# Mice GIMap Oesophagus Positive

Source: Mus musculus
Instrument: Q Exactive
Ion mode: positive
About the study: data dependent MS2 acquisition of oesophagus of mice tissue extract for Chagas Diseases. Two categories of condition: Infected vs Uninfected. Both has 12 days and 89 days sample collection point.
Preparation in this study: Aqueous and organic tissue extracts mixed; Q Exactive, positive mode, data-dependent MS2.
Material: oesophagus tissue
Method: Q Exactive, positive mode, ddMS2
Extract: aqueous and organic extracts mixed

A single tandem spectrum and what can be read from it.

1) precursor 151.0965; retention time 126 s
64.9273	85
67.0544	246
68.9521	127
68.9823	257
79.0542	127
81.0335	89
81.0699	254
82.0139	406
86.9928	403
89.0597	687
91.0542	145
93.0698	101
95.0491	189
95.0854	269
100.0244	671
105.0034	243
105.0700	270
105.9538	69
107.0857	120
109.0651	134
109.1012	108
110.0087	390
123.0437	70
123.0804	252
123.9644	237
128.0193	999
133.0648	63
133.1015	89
Likely formula C6H14O4 ([M+H]+, ion C6H15O4+). Much of the strong signal is not assigned to this ion.
